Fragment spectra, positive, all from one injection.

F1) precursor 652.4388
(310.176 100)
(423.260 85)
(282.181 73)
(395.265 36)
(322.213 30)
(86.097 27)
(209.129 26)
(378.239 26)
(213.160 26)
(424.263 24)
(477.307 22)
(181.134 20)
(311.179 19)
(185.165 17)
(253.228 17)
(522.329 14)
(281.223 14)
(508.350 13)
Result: Likely formula C32H54N6O7 ([M+NH4]+, ion C32H58N7O7+). Retention time: 10.2 min.
Peaks:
522.329 = C26H44N5O6+
508.350 = C26H46N5O5+
423.260 = C21H35N4O5+
395.265 = C20H35N4O4+
378.239 = C20H32N3O4+
322.213 = C17H28N3O3+
310.176 = C15H24N3O4+
282.181 = C14H24N3O3+
281.223 = C16H29N2O2+
253.228 = C15H29N2O+
213.160 = C11H21N2O2+
209.129 = C11H17N2O2+
185.165 = C10H21N2O+
181.134 = C10H17N2O+
86.097 = C5H12N+

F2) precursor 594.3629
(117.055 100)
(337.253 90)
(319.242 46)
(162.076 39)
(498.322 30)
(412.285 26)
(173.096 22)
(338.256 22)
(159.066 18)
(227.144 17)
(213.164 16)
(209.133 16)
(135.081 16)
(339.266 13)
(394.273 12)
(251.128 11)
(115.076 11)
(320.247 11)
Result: Ion formula probably C32H52NO9+. Likely class: Steroids and steroid derivatives. Retention time: 10.2 min.
Peaks:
498.322 = C30H44NO5+ (C2H8O4 lost)
412.285 = C26H38NO3+
394.273 = C23H38O5+•
337.253 = C24H33O+
319.242 = C24H31+
251.128 = C14H19O4+
227.144 = C16H19O+
213.164 = C16H21+
209.133 = C16H17+
173.096 = C12H13O+
162.076 = C6H12NO4+
159.066 = C7H11O4+
135.081 = C9H11O+
117.055 = C5H9O3+
115.076 = C6H11O2+

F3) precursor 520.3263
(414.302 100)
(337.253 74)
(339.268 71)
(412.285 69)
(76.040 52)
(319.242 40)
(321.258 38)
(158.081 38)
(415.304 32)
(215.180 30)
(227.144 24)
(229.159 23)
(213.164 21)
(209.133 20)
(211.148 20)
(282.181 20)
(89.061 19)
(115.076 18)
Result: Likely formula C29H45NO7 ([M+H]+, ion C29H46NO7+). Likely class: Steroids and steroid derivatives. Retention time: 10.2 min.
Peaks:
414.302 = C26H40NO3+
412.285 = C26H38NO3+
339.268 = C24H35O+
337.253 = C24H33O+
321.258 = C24H33+
229.159 = C16H21O+
227.144 = C16H19O+
215.180 = C16H23+
213.164 = C16H21+
211.148 = C16H19+
209.133 = C16H17+
158.081 = C7H12NO3+
115.076 = C6H11O2+
76.040 = C2H6NO2+

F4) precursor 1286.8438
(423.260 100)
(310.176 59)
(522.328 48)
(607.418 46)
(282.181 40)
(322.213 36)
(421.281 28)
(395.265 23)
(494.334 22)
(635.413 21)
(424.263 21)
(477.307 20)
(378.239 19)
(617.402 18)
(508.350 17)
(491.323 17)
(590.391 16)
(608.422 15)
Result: Likely formula C32H54N6O7 ([2M+NH4]+, ion C64H112N13O14+). Another ion of the same compound would help confirm this. Retention time: 10.2 min.
Peaks:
322.213 = C17H28N3O3+
310.176 = C15H24N3O4+
282.181 = C14H24N3O3+

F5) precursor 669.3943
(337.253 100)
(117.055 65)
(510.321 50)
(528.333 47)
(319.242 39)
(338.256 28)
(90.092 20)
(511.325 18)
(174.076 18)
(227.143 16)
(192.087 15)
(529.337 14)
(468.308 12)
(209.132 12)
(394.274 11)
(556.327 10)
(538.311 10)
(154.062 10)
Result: Likely formula C34H53NO11 ([M+NH4]+, ion C34H57N2O11+). Retention time: 10.2 min.
Peaks:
556.327 = C32H46NO7+
528.333 = C31H46NO6+
510.321 = C31H44NO5+
468.308 = C26H44O7+•
394.274 = C23H38O5+•
337.253 = C24H33O+
319.242 = C24H31+
227.143 = C16H19O+
209.132 = C16H17+
192.087 = C7H14NO5+
174.076 = C7H12NO4+
117.055 = C5H9O3+
90.092 = C4H12NO+

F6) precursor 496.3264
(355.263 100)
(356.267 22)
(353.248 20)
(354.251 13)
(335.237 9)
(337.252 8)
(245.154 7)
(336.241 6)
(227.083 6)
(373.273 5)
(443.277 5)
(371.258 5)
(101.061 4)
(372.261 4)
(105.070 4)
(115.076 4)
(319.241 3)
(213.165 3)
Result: [M+NH4]+ of C27H42O7; a weak lead is CC(=O)C(=O)OC1CCC2(C)C(C1)CC(O)C1C2CC(O)C2(C)C(C(C)CCC(=O)O)CCC12 or something close to it. Likely class: Steroids and steroid derivatives. Retention time: 10.2 min.
Peaks:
373.273 = C24H37O3+
371.258 = C24H35O3+
355.263 = C24H35O2+
354.251 = C16H36NO7+
353.248 = C24H33O2+
337.252 = C24H33O+
335.237 = C24H31O+
245.154 = C16H21O2+
115.076 = C6H11O2+
105.070 = C8H9+
101.061 = C5H9O2+
Structure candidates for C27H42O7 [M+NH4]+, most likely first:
23% CC(=O)C(=O)OC1CCC2(C)C(C1)CC(O)C1C2CC(O)C2(C)C(C(C)CCC(=O)O)CCC12
3% COC(=O)CCC(C)C1CCC2C3C(OC=O)CC4CC(O)CCC4(C)C3CC(OC=O)C12C
74% something else

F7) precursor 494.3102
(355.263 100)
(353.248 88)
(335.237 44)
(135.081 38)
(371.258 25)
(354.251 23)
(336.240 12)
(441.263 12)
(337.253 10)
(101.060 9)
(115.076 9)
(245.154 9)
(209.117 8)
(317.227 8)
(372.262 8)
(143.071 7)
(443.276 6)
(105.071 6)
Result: Tentative formulas, best first: C27H44NO7+ 0.80. Assuming C27H44NO7+: assigned ions: 441.263 C27H37O5+, 371.258 C24H35O3+, 355.263 C24H35O2+, 353.248 C24H33O2+, 337.253 C24H33O+, 335.237 C24H31O+, 317.227 C24H29+, 245.154 C16H21O2+, 135.081 C9H11O+, 115.076 C6H11O2+, 105.071 C8H9+, 101.060 C5H9O2+. Retention time: 10.2 min.

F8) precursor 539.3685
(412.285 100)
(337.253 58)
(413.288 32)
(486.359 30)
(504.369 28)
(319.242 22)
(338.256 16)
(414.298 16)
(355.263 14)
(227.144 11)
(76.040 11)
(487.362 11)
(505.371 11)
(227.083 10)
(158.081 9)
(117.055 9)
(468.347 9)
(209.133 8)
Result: Likely formula C29H47NO7 ([M+NH4]+, ion C29H51N2O7+). Retention time: 10.2 min.

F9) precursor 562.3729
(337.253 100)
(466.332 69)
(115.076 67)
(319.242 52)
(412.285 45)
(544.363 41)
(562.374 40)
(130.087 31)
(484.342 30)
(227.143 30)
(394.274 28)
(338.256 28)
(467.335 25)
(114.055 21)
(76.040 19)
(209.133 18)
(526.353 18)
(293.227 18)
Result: Ion formula probably C32H52NO7+. Retention time: 10.2 min.
Peaks:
562.374 = C32H52NO7+ (precursor)
544.363 = C32H50NO6+ (H2O lost)
526.353 = C32H48NO5+ (2 H2O lost)
484.342 = C30H46NO4+ (C2H6O3 lost)
466.332 = C30H44NO3+ (C2H8O4 lost)
412.285 = C26H38NO3+
394.274 = C23H38O5+•
337.253 = C24H33O+
293.227 = C22H29+
227.143 = C16H19O+
209.133 = C16H17+
130.087 = C6H12NO2+
115.076 = C6H11O2+
114.055 = C5H8NO2+
76.040 = C2H6NO2+

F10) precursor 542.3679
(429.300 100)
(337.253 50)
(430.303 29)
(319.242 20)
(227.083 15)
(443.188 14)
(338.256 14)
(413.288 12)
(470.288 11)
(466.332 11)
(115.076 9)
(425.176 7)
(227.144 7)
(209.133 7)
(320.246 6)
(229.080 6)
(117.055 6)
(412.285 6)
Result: Likely formula C29H48O8 ([M+NH4]+, ion C29H52NO8+). Retention time: 10.2 min.

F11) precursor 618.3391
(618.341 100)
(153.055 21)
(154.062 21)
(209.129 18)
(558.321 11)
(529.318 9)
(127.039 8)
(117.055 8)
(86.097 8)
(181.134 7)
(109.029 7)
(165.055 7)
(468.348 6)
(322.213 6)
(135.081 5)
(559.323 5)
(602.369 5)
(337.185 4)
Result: Likely formula C32H53NO8 ([M+K]+, ion C32H53KNO8+). Likely class: Steroids and steroid derivatives. Another ion of the same compound would help confirm this. Retention time: 10.3 min.
Peaks:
618.341 = C32H53KNO8+ (precursor)
558.321 = C30H49KNO6+ (C2H4O2 lost)
337.185 = C15H29O8+
322.213 = C19H30O4+•
165.055 = C9H9O3+
154.062 = C6H13KNO+
153.055 = C8H9O3+
135.081 = C9H11O+
127.039 = C6H7O3+
117.055 = C5H9O3+
109.029 = C6H5O2+
86.097 = C5H12N+

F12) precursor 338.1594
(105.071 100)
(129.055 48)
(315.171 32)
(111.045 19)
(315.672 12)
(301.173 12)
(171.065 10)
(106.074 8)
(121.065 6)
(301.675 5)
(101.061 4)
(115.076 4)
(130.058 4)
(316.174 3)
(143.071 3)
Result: Ion formula probably C17H24NO6+. Retention time: 10.3 min.
Peaks:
171.065 = C8H11O4+
129.055 = C6H9O3+
121.065 = C8H9O+
111.045 = C6H7O2+
105.071 = C8H9+
101.061 = C5H9O2+

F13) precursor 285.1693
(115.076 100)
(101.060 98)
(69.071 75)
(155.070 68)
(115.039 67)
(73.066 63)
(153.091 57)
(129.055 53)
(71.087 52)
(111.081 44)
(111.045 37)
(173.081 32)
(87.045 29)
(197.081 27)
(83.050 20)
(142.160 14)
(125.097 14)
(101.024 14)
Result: Likely formula C15H24O5 ([M+H]+, ion C15H25O5+). This scan alone may not settle the call. Retention time: 10.3 min.
Peaks:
197.081 = C10H13O4+ (C5H12O lost)
173.081 = C8H13O4+
155.070 = C8H11O3+
153.091 = C9H13O2+
129.055 = C6H9O3+
125.097 = C8H13O+
115.076 = C6H11O2+
115.039 = C5H7O3+
111.081 = C7H11O+
111.045 = C6H7O2+
101.060 = C5H9O2+
101.024 = C4H5O3+
87.045 = C4H7O2+
83.050 = C5H7O+
73.066 = C4H9O+
71.087 = C5H11+
69.071 = C5H9+

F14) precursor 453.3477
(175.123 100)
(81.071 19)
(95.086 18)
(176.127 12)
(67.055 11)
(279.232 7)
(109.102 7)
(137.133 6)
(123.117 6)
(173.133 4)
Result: Ion formula probably C29H45N2O2+. Retention time: 10.3 min.
Peaks:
279.232 = C18H31O2+
175.123 = C11H15N2+
137.133 = C10H17+
123.117 = C9H15+
109.102 = C8H13+
95.086 = C7H11+
81.071 = C6H9+
67.055 = C5H7+

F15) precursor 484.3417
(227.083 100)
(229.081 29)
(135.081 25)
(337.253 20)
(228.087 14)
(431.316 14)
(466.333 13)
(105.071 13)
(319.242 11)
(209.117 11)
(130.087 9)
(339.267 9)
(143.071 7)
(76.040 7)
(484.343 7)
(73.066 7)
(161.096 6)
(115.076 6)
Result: Ion formula probably C30H46NO4+. Another ion of the same compound would help confirm this. Retention time: 10.3 min.

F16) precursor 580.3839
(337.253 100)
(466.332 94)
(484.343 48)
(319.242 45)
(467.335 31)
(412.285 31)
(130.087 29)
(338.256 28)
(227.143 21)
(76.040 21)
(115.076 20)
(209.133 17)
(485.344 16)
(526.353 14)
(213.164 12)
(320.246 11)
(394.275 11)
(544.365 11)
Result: Likely formula C32H53NO8 ([M+H]+, ion C32H54NO8+). Likely class: Steroids and steroid derivatives. Retention time: 10.3 min.
Peaks:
544.365 = C32H50NO6+ (2 H2O lost)
526.353 = C32H48NO5+ (3 H2O lost)
484.343 = C30H46NO4+ (C2H8O4 lost)
466.332 = C30H44NO3+
412.285 = C23H40O6+•
227.143 = C16H19O+
213.164 = C16H21+
209.133 = C16H17+
130.087 = C6H12NO2+
115.076 = C6H11O2+
76.040 = C2H6NO2+

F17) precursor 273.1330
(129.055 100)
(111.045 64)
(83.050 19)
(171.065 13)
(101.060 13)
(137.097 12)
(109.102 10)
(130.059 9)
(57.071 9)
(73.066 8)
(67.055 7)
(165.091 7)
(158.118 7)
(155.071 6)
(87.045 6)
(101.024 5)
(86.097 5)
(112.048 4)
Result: Likely formula C13H20O6 ([M+H]+, ion C13H21O6+). Retention time: 10.3 min.
Peaks:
171.065 = C8H11O4+
165.091 = C10H13O2+
155.071 = C8H11O3+
137.097 = C9H13O+
129.055 = C6H9O3+
111.045 = C6H7O2+
109.102 = C8H13+
101.060 = C5H9O2+
101.024 = C4H5O3+
87.045 = C4H7O2+
83.050 = C5H7O+
73.066 = C4H9O+
67.055 = C5H7+
57.071 = C4H9+

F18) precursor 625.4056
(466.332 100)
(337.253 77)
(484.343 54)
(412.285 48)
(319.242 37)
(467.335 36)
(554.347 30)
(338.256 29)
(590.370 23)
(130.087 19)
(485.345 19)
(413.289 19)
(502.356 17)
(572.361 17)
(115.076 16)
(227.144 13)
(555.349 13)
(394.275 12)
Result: Likely formula C33H53NO9 ([M+NH4]+, ion C33H57N2O9+). Retention time: 10.3 min.
Peaks:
590.370 = C33H52NO8+ (H2O + NH3 lost)
572.361 = C33H50NO7+ (2 H2O + NH3 lost)
554.347 = C33H48NO6+ (H9NO3 lost)
502.356 = C30H48NO5+
484.343 = C30H46NO4+
466.332 = C30H44NO3+
412.285 = C23H40O6+•
337.253 = C24H33O+
319.242 = C24H31+
227.144 = C16H19O+
130.087 = C6H12NO2+
115.076 = C6H11O2+

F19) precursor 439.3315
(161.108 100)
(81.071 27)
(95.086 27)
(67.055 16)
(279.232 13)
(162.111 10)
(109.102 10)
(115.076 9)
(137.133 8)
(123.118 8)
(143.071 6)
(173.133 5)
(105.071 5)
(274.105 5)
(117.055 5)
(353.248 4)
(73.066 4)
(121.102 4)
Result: Ion formula probably C28H43N2O2+. Retention time: 10.3 min.
Peaks:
353.248 = C24H33O2+ (C4H10N2 lost)
279.232 = C18H31O2+
173.133 = C13H17+
161.108 = C10H13N2+
137.133 = C10H17+
123.118 = C9H15+
115.076 = C6H11O2+
109.102 = C8H13+
105.071 = C8H9+
95.086 = C7H11+
81.071 = C6H9+
67.055 = C5H7+

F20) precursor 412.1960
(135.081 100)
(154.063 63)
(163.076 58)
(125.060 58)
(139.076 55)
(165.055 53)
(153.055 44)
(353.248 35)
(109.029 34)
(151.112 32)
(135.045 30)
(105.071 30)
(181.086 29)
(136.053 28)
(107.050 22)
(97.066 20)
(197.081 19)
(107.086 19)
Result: Ion formula probably C20H30NO8+. Retention time: 10.3 min.
Peaks:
197.081 = C10H13O4+
181.086 = C10H13O3+
165.055 = C9H9O3+
163.076 = C10H11O2+
154.063 = C8H10O3+•
153.055 = C8H9O3+
151.112 = C10H15O+
139.076 = C8H11O2+
136.053 = C8H8O2+•
135.081 = C9H11O+
135.045 = C8H7O2+
125.060 = C7H9O2+
109.029 = C6H5O2+
107.086 = C8H11+
107.050 = C7H7O+
105.071 = C8H9+
97.066 = C6H9O+

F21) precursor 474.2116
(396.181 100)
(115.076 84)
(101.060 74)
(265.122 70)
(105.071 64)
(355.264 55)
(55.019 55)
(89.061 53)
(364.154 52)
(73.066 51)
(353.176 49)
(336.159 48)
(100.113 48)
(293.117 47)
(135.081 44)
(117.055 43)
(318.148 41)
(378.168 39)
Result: Ion formula probably C25H32NO8+. Retention time: 10.3 min.
Peaks:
396.181 = C23H26NO5+ (C2H6O3 lost)
378.168 = C20H26O7+•
364.154 = C22H22NO4+
353.176 = C22H25O4+
336.159 = C21H22NO3+
318.148 = C18H22O5+•
293.117 = C19H17O3+
265.122 = C18H17O2+
135.081 = C9H11O+
117.055 = C5H9O3+
115.076 = C6H11O2+
105.071 = C8H9+
101.060 = C5H9O2+
100.113 = C6H14N+
89.061 = C4H9O2+
73.066 = C4H9O+
55.019 = C3H3O+

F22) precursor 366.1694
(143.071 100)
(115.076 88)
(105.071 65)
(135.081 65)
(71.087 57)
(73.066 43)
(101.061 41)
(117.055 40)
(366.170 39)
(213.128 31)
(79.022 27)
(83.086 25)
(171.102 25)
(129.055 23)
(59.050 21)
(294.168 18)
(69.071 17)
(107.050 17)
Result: Ion formula probably C22H24NO4+. Retention time: 10.3 min.
Peaks:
366.170 = C22H24NO4+ (precursor)
213.128 = C15H17O+
171.102 = C9H15O3+
135.081 = C9H11O+
129.055 = C6H9O3+
117.055 = C5H9O3+
115.076 = C6H11O2+
107.050 = C7H7O+
105.071 = C8H9+
101.061 = C5H9O2+
83.086 = C6H11+
73.066 = C4H9O+
71.087 = C5H11+
69.071 = C5H9+
59.050 = C3H7O+

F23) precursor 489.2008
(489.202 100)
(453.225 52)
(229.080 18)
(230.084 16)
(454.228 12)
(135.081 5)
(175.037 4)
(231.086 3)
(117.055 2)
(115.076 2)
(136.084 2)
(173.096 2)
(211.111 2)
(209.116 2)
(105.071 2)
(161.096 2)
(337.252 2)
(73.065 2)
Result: Likely formula C25H35ClO6 ([M+Na]+, ion C25H35ClNaO6+). Likely class: Benzene and substituted derivatives. Retention time: 10.3 min.
Peaks:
489.202 = C25H35ClNaO6+ (precursor)
453.225 = C25H34NaO6+ (HCl lost)
175.037 = C8H8NaO3+
173.096 = C12H13O+
135.081 = C9H11O+
117.055 = C5H9O3+
115.076 = C6H11O2+
Structure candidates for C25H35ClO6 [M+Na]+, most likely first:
12% CC(C)(c1ccc(OCC(O)CO)cc1)c1ccc(OCC(O)COCCCCCl)cc1 (in silico)
11% CC(C)(c1ccc(OCC(O)CCl)cc1)c1ccc(OCC(O)COCCCCO)cc1
77% something else

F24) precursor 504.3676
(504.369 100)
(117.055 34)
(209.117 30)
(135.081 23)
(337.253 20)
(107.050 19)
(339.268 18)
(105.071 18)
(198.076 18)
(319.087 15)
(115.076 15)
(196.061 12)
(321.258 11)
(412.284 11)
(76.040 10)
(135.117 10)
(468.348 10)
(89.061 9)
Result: Ion formula probably C30H50NO5+. Retention time: 10.3 min.
Peaks:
504.369 = C30H50NO5+ (precursor)
468.348 = C30H46NO3+ (2 H2O lost)
339.268 = C24H35O+
209.117 = C12H17O3+
198.076 = C9H12NO4+
196.061 = C9H10NO4+
135.117 = C10H15+
135.081 = C9H11O+
117.055 = C5H9O3+
115.076 = C6H11O2+
107.050 = C7H7O+
105.071 = C8H9+
76.040 = C2H6NO2+

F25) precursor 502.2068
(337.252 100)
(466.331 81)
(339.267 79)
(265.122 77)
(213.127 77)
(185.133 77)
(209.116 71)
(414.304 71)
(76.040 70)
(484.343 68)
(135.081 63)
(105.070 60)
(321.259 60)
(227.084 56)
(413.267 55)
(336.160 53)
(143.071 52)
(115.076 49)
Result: Likely formula C26H31NO9 ([M+H]+, ion C26H32NO9+). This scan alone may not settle the call. Retention time: 10.3 min.
Peaks:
336.160 = C21H22NO3+
265.122 = C18H17O2+
213.127 = C15H17O+
185.133 = C14H17+
135.081 = C9H11O+
115.076 = C6H11O2+
105.070 = C8H9+
76.040 = C2H6NO2+

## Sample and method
Organism: Fusarium fujikuroi
Acquired on: Q Exactive
Medium: high-nitrogen ICI medium (60 mM NH4NO3)
Material: culture extract
Treatment: unconditioned medium control
Dataset: Fusarium
MassIVE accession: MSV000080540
